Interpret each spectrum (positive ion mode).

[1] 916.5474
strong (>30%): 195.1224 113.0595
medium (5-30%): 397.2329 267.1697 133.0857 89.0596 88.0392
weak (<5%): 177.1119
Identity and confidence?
Small ions: 133.0857 C6H13O3+, 113.0595 C6H9O2+, 89.0596 C4H9O2+, 88.0392 C3H6NO2+. Often a marker: 133.0857 (polyethylene glycol unit), 89.0596 (polyethylene glycol unit); isomers are possible. No formula scored well. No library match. RT 5.3 min.

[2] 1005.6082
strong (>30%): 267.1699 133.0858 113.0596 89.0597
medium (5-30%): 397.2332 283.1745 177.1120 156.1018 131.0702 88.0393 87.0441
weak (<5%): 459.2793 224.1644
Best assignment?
Small ions: 156.1018 C8H14NO2+, 133.0858 C6H13O3+, 131.0702 C6H11O3+, 113.0596 C6H9O2+, 89.0597 C4H9O2+, 88.0393 C3H6NO2+, 87.0441 C4H7O2+. Often a marker: 133.0858 (polyethylene glycol unit), 89.0597 (polyethylene glycol unit); isomers are possible. No formula scored well. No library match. RT 5.4 min.

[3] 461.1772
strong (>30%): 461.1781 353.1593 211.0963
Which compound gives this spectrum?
No formula scored well. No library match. RT 5.5 min.

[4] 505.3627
strong (>30%): 387.2640 [C23H35N2O3+ loss of C6H14O2] 331.2012 [C19H27N2O3+ loss of C10H22O2] 288.1953 [C18H26NO2+] 285.1804 [C14H25N2O4+] 180.1381 [C11H18NO+] 164.0705 [C9H10NO2+] 137.1324 [C10H17+] 109.0647 [C7H9O+]
medium (5-30%): 344.2581 [C22H34NO2+ loss of C7H15NO3] 242.1748 [C13H24NO3+] 223.1437 [C12H19N2O2+] 152.0705 [C8H10NO2+] 121.0647 [C8H9O+] 118.0498 [C4H8NO3+] 107.0490 [C7H7O+] 106.0498 [C3H8NO3+] 88.0393 [C3H6NO2+] 81.0700 [C6H9+]
weak (<5%): 95.0855 [C7H11+]
Annotation?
Tentative composition C29H49N2O5+. RT 5.5 min.

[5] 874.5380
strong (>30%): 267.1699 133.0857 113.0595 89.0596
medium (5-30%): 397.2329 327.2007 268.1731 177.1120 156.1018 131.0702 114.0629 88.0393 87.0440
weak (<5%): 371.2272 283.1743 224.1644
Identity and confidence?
Small ions: 156.1018 C8H14NO2+, 133.0857 C6H13O3+, 131.0702 C6H11O3+, 113.0595 C6H9O2+, 89.0596 C4H9O2+, 88.0393 C3H6NO2+, 87.0440 C4H7O2+. Often a marker: 133.0857 (polyethylene glycol unit), 89.0596 (polyethylene glycol unit); isomers are possible. No formula scored well. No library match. RT 5.5 min.

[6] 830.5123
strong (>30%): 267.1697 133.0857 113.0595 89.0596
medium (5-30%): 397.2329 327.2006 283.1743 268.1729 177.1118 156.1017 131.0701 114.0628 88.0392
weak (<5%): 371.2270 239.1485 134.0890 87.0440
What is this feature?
Small ions: 156.1017 C8H14NO2+, 133.0857 C6H13O3+, 131.0701 C6H11O3+, 113.0595 C6H9O2+, 89.0596 C4H9O2+, 88.0392 C3H6NO2+. Often a marker: 133.0857 (polyethylene glycol unit), 89.0596 (polyethylene glycol unit); isomers are possible. No formula scored well. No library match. RT 5.5 min.

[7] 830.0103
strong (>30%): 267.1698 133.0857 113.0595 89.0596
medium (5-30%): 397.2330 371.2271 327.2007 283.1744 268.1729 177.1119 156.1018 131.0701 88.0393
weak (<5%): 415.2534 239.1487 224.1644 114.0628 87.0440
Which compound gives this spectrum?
Small ions: 156.1018 C8H14NO2+, 133.0857 C6H13O3+, 131.0701 C6H11O3+, 113.0595 C6H9O2+, 89.0596 C4H9O2+, 88.0393 C3H6NO2+. Often a marker: 133.0857 (polyethylene glycol unit), 89.0596 (polyethylene glycol unit); isomers are possible. No formula scored well. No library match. RT 5.6 min.

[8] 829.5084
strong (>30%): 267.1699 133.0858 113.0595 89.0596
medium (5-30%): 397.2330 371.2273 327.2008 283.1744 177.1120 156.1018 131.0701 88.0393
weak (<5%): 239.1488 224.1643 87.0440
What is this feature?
Small ions: 156.1018 C8H14NO2+, 133.0858 C6H13O3+, 131.0701 C6H11O3+, 113.0595 C6H9O2+, 89.0596 C4H9O2+, 88.0393 C3H6NO2+. Often a marker: 133.0858 (polyethylene glycol unit), 89.0596 (polyethylene glycol unit); isomers are possible. No formula scored well. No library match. RT 5.6 min.

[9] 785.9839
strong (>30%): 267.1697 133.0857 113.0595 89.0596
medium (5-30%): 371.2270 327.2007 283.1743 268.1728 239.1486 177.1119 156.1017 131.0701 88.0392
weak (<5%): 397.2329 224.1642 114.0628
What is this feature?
Small ions: 156.1017 C8H14NO2+, 133.0857 C6H13O3+, 131.0701 C6H11O3+, 113.0595 C6H9O2+, 89.0596 C4H9O2+, 88.0392 C3H6NO2+. Often a marker: 133.0857 (polyethylene glycol unit), 89.0596 (polyethylene glycol unit); isomers are possible. No formula scored well. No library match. RT 5.6 min.

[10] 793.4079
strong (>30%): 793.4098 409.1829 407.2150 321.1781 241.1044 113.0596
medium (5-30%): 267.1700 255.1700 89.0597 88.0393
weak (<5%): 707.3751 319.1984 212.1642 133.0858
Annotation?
Small ions: 113.0596 C6H9O2+, 89.0597 C4H9O2+, 88.0393 C3H6NO2+. No formula scored well. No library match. RT 5.6 min.

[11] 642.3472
strong (>30%): 407.2065 [C22H31O7+] 195.1015 [C11H15O3+] 185.1172 [C10H17O3+] 177.0909 [C11H13O2+] 113.0597 [C6H9O2+]
medium (5-30%): 642.3436 [C32H52NO12+ (precursor)] 451.2325 [C24H35O8+ loss of C8H17NO4] 379.2109 [C21H31O6+] 253.1430 [C14H21O4+] 223.0965 [C12H15O4+] 167.1067 [C10H15O2+] 149.0962 [C10H13O+] 121.1011 [C9H13+] 99.0804 [C6H11O+] 81.0700 [C6H9+]
weak (<5%): 267.1229 [C14H19O5+] 153.0910 [C9H13O2+] 118.0863
Which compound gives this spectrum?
Ion C32H52NO12+, likely [M+NH4]+ of C32H48O12; structure open. This scan alone may not settle the call. RT 5.7 min.

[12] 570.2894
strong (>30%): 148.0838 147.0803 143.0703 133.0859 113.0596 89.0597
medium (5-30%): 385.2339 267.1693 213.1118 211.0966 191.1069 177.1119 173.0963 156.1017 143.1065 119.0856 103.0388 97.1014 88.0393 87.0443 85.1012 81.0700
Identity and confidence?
Small ions: 156.1017 C8H14NO2+, 143.1065 C8H15O2+, 143.0703 C7H11O3+, 133.0859 C6H13O3+, 119.0856 C9H11+, 113.0596 C6H9O2+, 103.0388 C4H7O3+, 97.1014 C7H13+, 89.0597 C4H9O2+, 88.0393 C3H6NO2+, 87.0443 C4H7O2+, 85.1012 C6H13+, 81.0700 C6H9+. Often a marker: 133.0859 (polyethylene glycol unit), 89.0597 (polyethylene glycol unit); isomers are possible. No formula scored well. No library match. RT 5.7 min.

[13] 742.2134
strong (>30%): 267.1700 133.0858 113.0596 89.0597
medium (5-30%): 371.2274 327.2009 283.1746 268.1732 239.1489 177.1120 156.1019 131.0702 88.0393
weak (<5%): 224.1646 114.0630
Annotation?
Small ions: 156.1019 C8H14NO2+, 133.0858 C6H13O3+, 131.0702 C6H11O3+, 113.0596 C6H9O2+, 89.0597 C4H9O2+, 88.0393 C3H6NO2+. Often a marker: 133.0858 (polyethylene glycol unit), 89.0597 (polyethylene glycol unit); isomers are possible. Candidate ion formulas, none certain: C27H40N3O21+, score 0.25. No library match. RT 5.7 min.

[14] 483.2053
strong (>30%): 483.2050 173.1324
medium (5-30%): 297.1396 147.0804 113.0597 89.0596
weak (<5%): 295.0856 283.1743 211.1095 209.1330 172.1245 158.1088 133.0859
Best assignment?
Small ions: 173.1324 C13H17+, 133.0859 C6H13O3+, 113.0597 C6H9O2+, 89.0596 C4H9O2+. Candidate ion formulas, none certain: C24H37O6P2+, score 0.17. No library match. RT 5.9 min.

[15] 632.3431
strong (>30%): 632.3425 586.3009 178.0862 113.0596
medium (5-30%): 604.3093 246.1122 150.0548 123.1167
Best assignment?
Neutral losses: C2H6O to 586.3009. Candidate ion formulas, none certain: C34H50NO10+, score 0.53. Assuming C34H50NO10+: peaks explained: 604.3093 C32H46NO10+, 586.3009 C32H44NO9+, 246.1122 C14H16NO3+, 178.0862 C10H12NO2+, 150.0548 C8H8NO2+, 123.1167 C9H15+, 113.0596 C6H9O2+. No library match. RT 5.9 min.

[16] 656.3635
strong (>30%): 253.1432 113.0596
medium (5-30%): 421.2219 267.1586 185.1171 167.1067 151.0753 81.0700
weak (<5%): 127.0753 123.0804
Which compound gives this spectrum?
Candidate ion formulas, none certain: C33H54NO12+, score 0.85; C34H58NO7S2+, score 0.09. If right, neutral C33H50O12, [M+NH4]+. Assuming C33H54NO12+: peaks explained: 421.2219 C23H33O7+, 267.1586 C15H23O4+, 253.1432 C14H21O4+, 185.1171 C10H17O3+, 167.1067 C10H15O2+, 151.0753 C9H11O2+, 127.0753 C7H11O2+, 123.0804 C8H11O+, 113.0596 C6H9O2+, 81.0700 C6H9+. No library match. RT 6.0 min.

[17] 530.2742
strong (>30%): 502.2430 [C27H36NO8+ loss of C2H4] 484.2327 [C27H34NO7+ loss of C2H6O] 253.1431 [C14H21O4+]
medium (5-30%): 530.2740 [C29H40NO8+ (precursor)] 260.1277 [C15H18NO3+] 232.0969 [C13H14NO3+] 214.0861 [C13H12NO2+] 192.1016 [C11H14NO2+] 81.0700 [C6H9+]
weak (<5%): 300.1227 [C17H18NO4+] 79.0543 [C6H7+]
Identity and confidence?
Tentative composition C29H40NO8+. RT 6.1 min.

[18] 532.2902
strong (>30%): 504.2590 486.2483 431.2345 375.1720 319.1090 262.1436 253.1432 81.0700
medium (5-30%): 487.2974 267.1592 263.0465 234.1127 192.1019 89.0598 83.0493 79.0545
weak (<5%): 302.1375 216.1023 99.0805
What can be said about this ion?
Neutral losses: C2H4 to 504.2590, C2H6O to 486.2483. Small ions: 89.0598 C4H9O2+, 83.0493 C5H7O+, 81.0700 C6H9+, 79.0545 C6H7+. No formula scored well. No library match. RT 6.2 min.

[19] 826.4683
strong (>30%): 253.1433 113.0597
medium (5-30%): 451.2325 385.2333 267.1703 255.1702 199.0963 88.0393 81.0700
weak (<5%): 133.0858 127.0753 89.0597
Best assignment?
Small ions: 113.0597 C6H9O2+, 88.0393 C3H6NO2+, 81.0700 C6H9+. No formula scored well. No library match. RT 6.2 min.

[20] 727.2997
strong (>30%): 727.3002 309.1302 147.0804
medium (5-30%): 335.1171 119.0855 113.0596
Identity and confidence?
Small ions: 119.0855 C9H11+, 113.0596 C6H9O2+. Candidate ion formulas, none certain: C36H47N4O10S+, score 0.14. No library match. RT 6.2 min.

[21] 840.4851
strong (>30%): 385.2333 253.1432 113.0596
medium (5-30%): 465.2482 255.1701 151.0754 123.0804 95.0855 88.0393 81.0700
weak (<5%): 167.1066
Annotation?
Small ions: 123.0804 C8H11O+, 113.0596 C6H9O2+, 95.0855 C7H11+, 88.0393 C3H6NO2+, 81.0700 C6H9+. No formula scored well. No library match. RT 6.3 min.

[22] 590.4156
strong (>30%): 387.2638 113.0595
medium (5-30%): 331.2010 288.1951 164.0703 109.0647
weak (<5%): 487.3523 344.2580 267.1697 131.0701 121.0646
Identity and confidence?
Candidate ion formulas, none certain: C33H56N3O6+, score 0.64. Assuming C33H56N3O6+: fragments: 487.3523 C29H47N2O4+, 387.2638 C23H35N2O3+, 344.2580 C22H34NO2+, 331.2010 C19H27N2O3+, 288.1951 C18H26NO2+, 267.1697 C14H23N2O3+, 164.0703 C9H10NO2+, 131.0701 C6H11O3+, 121.0646 C8H9O+, 113.0595 C6H9O2+, 109.0647 C7H9O+. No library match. RT 6.4 min.

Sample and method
Organism or sample type: Homo sapiens
Acquired on: Q Exactive
Material: tooth powder
Clinical group: no disease reported
Extract: methanol-water (1:1)
Method: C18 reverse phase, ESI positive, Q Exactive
Dataset: phase2 1000 teeth
Repository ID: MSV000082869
